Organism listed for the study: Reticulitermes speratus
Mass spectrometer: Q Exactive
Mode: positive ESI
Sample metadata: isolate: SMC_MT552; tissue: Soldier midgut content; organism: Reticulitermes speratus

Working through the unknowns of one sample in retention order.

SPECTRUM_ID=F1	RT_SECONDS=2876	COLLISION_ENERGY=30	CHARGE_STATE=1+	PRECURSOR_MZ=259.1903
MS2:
129.0553[100] "C6H9O3+"
111.0448[68] "C6H7O2+"
147.0655[67] "C6H11O4+"
101.0606[57] "C5H9O2+"
57.0708[31] "C4H9+"
135.0334[20]
113.0604[17] "C6H9O2+"
185.1176[15] "C10H17O3+ (C4H10O lost)"
175.0642[14]
174.9856[13]
122.9252[12]
171.1022[12] "C9H15O3+ (C5H12O lost)"
158.0495[10]
69.0706[10] "C5H9+"
Assignment: [M+H]+ of C14H26O4; best candidate, uncertain: dibutyladipate, CCCCOC(=O)CCCCC(=O)OCCCC. Likely class: Fatty Acyls. Estimated probability 0.54.
Chance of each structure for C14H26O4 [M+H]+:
  dibutyladipate, CCCCOC(=O)CCCCC(=O)OCCCC 54%
  Diisobutyl adipate, CC(C)COC(=O)CCCCC(=O)OCC(C)C 19%
  something else 27%

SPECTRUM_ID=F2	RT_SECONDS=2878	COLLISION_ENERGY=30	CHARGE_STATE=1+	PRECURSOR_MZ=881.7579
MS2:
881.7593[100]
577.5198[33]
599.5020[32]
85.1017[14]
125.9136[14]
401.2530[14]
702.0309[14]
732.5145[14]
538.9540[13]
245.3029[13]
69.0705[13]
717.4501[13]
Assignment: Composition C55H102NaO6+; not identified further. This scan alone may not settle the call.

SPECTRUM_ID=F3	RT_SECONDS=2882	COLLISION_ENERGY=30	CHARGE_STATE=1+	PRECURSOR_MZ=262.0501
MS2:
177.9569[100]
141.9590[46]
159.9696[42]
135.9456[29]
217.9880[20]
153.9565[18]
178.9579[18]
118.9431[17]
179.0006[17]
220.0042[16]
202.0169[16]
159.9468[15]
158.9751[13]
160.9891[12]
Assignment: Reads as inorganic or metal-containing ion. Estimated probability 0.80.

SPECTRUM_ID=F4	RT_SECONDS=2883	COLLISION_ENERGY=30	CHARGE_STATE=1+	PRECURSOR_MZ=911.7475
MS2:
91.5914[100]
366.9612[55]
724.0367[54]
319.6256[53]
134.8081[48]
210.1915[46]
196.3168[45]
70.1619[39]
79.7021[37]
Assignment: Composition C56H104KO6+; not identified further. This ion alone may not settle the call. Much of the strong signal is not assigned to this ion.

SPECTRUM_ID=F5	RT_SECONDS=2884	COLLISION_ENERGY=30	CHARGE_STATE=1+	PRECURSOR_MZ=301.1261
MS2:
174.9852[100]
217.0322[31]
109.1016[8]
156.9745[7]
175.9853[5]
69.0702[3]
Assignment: Formula candidates: C12H22NaO7+ (score 0.24, explains 91%); C18H21O2S+ (score 0.11, explains 81%).

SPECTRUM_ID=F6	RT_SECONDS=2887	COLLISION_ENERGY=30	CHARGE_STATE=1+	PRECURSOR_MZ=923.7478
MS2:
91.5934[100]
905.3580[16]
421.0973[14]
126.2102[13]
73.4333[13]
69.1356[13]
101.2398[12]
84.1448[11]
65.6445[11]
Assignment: Best ion formula, uncertain: C57H104KO6+. This ion alone may not settle the call. Much of the strong signal is not assigned to this ion.

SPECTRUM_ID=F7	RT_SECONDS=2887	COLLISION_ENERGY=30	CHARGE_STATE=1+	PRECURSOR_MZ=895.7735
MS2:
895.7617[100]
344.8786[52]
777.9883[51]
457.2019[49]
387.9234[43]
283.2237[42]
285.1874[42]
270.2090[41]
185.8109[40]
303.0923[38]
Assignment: Best ion formula, uncertain: C56H104NaO6+. This ion alone may not settle the call. Much of the strong signal is not assigned to this ion.

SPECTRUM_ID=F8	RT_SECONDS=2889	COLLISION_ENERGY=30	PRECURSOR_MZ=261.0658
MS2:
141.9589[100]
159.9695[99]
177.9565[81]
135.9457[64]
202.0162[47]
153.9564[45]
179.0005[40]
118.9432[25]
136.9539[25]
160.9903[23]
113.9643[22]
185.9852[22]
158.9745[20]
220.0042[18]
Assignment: Reads as iron adduct ion (FeC9H19NO4+). Estimated probability 0.83.

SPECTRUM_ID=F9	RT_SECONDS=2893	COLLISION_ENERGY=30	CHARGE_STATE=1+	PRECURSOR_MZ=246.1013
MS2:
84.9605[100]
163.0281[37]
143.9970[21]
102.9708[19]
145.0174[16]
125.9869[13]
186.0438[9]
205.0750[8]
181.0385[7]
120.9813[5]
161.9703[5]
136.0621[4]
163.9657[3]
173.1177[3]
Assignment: Reads as calcium adduct ion (CaC9H20NO4+). Estimated probability 0.85.

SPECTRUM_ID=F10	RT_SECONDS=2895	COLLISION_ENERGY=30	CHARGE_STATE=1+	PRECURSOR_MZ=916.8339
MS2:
617.5508[100] "C40H73O4+"
95.0865[90] "C7H11+"
603.5298[71]
81.0707[65] "C6H9+"
69.0705[60] "C5H9+"
67.0552[55] "C5H7+"
109.1018[55] "C8H13+"
83.0859[51] "C6H11+"
430.7473[50]
135.1169[42] "C10H15+"
88.9452[41]
121.1561[40]
84.0446[35]
Assignment: Best ion formula, uncertain: C58H110NO6+. Likely class: Glycerolipids. Estimated probability 0.78.

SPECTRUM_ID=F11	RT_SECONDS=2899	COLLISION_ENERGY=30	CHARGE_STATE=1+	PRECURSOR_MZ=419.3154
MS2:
149.0236[100] "C8H5O3+"
71.0863[92] "C5H11+"
85.1020[41] "C6H13+"
57.0711[28]
365.4127[14]
196.2485[13]
328.7969[13]
248.8078[13]
123.0591[12]
137.0094[12]
118.9643[12]
394.7183[12]
202.9029[11]
64.9353[10]
Assignment: Likely formula C26H42O4 ([M+H]+, ion C26H43O4+). The call may need more than this one scan. Estimated probability 0.71.

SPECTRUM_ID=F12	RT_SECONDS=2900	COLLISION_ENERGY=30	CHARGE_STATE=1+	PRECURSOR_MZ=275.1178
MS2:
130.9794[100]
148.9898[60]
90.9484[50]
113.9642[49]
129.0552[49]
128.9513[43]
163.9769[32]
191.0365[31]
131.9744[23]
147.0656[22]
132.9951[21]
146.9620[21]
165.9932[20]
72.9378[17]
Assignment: Reads as iron adduct ion (FeC11H25NO3+). Estimated probability 0.91.

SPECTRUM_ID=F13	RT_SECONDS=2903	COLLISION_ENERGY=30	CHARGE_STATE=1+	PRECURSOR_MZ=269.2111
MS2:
125.0967[100] "C8H13O+"
251.2010[71] "C16H27O2+ (H2O lost)"
269.2109[46] "C16H29O3+ precursor"
130.9793[39]
168.9717[31]
184.9699[30]
148.9897[29]
163.9781[20]
195.1388[15] "C12H19O2+ (C4H10O lost)"
152.9404[13]
69.0702[13] "C5H9+"
88.9528[13]
103.0386[13] "C4H7O3+"
249.9095[13]
Assignment: Best ion formula, uncertain: C16H29O3+. This ion alone may not settle the call. Estimated probability 0.87.

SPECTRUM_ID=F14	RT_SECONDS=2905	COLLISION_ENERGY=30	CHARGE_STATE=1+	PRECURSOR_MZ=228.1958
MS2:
84.9606[100]
95.0863[79] "C7H11+"
109.1019[72] "C8H13+"
163.9654[70]
175.1481[65] "C13H19+ (2 H2O + NH3 lost)"
83.0862[53] "C6H11+"
81.0707[52] "C6H9+"
67.0549[34] "C5H7+"
116.9523[31]
143.9970[29]
133.1015[27] "C10H13+ (C3H13NO2 lost)"
193.1586[25] "C13H21O+ (H2O + NH3 lost)"
123.1171[24] "C9H15+"
97.1023[21] "C7H13+"
Assignment: Composition C13H26NO2+; not identified further. Estimated probability 1.00. The spectrum may be mixed.

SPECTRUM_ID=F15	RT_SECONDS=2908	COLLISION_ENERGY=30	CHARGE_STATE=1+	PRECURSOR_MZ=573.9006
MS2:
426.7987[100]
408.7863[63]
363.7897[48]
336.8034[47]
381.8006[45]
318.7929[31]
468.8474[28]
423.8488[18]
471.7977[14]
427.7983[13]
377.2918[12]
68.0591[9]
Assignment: Reads as inorganic or metal-containing ion. Estimated probability 0.80.

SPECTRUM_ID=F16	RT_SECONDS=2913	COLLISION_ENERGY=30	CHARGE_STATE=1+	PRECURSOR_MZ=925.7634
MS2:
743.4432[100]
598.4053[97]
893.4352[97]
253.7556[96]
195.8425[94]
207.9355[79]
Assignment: Composition C57H106KO6+; not identified further. This ion alone may not settle the call. Much of the strong signal is not assigned to this ion.

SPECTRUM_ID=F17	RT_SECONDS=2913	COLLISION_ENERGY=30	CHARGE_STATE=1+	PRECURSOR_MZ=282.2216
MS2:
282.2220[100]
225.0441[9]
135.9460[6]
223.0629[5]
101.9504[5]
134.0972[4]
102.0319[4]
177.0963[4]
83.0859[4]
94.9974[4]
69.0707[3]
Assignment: Best ion formula, uncertain: C20H28N+. The call may need more than this one scan.

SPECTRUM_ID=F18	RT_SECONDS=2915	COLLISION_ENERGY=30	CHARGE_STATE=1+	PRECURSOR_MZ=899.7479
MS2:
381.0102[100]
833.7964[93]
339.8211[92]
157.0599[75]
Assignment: Composition C55H104KO6+; not identified further. This ion alone may not settle the call. Much of the strong signal is not assigned to this ion.

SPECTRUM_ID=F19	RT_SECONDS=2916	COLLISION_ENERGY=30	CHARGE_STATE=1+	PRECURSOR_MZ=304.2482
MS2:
111.1175[100] "C8H15+"
69.0708[29] "C5H9+"
112.1207[8]
199.1696[7] "C12H23O2+"
71.0500[2]
Assignment: Likely 2,2,4-Trimethyl-1,3-pentadienol diisobutyrate, CC(C)C(=O)OCC(C)(C)C(OC(=O)C(C)C)C(C)C (C16H30O4, [M+NH4]+). Estimated probability 0.87.
Chance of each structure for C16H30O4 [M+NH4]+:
  2,2,4-Trimethyl-1,3-pentadienol diisobutyrate, CC(C)C(=O)OCC(C)(C)C(OC(=O)C(C)C)C(C)C 87%
  (3-butanoyloxy-2,2,4-trimethylpentyl) butanoate, CCCC(=O)OCC(C)(C)C(OC(=O)CCC)C(C)C 4%
  something else 9%

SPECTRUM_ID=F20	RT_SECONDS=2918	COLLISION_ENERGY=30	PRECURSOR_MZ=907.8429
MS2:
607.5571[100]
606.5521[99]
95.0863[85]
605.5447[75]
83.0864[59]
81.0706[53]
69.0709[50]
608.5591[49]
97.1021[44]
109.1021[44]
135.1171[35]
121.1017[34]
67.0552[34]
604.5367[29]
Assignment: Unknown.

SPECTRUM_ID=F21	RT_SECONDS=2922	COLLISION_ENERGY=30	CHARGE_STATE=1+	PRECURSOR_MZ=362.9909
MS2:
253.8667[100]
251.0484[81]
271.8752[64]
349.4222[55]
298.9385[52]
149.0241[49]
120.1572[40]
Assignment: Reads as inorganic or metal-containing ion. Estimated probability 0.80.

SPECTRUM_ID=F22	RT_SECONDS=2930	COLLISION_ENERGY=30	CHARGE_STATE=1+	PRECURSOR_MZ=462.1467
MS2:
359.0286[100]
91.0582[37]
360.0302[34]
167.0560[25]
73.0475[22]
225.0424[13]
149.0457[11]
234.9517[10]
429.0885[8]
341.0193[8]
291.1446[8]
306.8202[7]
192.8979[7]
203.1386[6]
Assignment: Reads as siloxane background ion. Estimated probability 0.95.

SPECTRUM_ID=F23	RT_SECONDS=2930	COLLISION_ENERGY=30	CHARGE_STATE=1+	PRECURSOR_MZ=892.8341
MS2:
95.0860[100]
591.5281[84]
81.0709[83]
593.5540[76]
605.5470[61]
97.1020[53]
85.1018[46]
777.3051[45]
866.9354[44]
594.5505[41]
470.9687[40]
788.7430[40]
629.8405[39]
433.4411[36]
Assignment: Best ion formula, uncertain: C56H110NO6+.

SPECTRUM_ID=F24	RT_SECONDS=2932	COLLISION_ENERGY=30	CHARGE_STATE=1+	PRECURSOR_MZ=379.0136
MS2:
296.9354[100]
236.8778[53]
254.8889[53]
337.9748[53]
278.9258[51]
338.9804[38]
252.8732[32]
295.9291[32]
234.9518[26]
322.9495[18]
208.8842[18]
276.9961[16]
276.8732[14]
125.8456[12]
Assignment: Reads as inorganic or metal-containing ion. Estimated probability 0.80.

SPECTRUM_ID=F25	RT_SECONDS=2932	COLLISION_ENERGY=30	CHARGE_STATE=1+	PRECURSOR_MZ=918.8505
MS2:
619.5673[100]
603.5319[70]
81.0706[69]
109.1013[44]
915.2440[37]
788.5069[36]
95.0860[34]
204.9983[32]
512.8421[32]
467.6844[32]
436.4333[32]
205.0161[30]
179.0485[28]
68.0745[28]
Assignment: Composition C58H112NO6+; not identified further. This scan alone may not settle the call.

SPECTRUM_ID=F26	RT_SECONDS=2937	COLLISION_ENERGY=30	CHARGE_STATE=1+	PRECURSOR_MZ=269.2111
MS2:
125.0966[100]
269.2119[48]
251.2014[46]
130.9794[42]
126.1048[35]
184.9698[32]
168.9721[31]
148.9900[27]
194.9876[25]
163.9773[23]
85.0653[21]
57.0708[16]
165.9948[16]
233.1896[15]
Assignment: Best ion formula, uncertain: C16H29O3+. This ion alone may not settle the call.

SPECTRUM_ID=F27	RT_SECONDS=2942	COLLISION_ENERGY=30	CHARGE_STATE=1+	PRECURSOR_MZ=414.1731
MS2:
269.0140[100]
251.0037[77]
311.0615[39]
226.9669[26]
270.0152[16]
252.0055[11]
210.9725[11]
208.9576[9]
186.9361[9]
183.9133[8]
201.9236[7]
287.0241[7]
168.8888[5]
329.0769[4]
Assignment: Reads as iron adduct ion (FeC16H38O6S+). Estimated probability 0.77.

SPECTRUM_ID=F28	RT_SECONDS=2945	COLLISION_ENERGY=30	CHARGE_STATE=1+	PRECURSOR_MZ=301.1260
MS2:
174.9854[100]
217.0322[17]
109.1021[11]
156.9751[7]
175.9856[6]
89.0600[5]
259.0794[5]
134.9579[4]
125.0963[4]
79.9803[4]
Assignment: Formula candidates: C12H22NaO7+ (score 0.49, explains 71%); C18H21O2S+ (score 0.13, explains 62%).

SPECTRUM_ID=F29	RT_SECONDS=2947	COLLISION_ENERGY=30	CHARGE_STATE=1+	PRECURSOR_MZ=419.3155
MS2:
149.0236[100] "C8H5O3+"
71.0864[92] "C5H11+"
85.1021[56] "C6H13+"
57.0707[33] "C4H9+"
247.9908[15]
222.0673[12]
50.9187[10]
Assignment: Likely formula C26H42O4 ([M+H]+, ion C26H43O4+). Estimated probability 0.97.
Chance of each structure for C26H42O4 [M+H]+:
  Diisononyl phthalate, CC(C)CCCCCCOC(=O)c1ccccc1C(=O)OCCCCCCC(C)C 30%
  Bis(3,5,5-trimethylhexyl) phthalate, CC(CCOC(=O)c1ccccc1C(=O)OCCC(C)CC(C)(C)C)CC(C)(C)C 5%
  bis(2,4-dimethylheptyl) benzene-1,2-dicarboxylate, CCCC(C)CC(C)COC(=O)c1ccccc1C(=O)OCC(C)CC(C)CCC 3%
  something else 62%
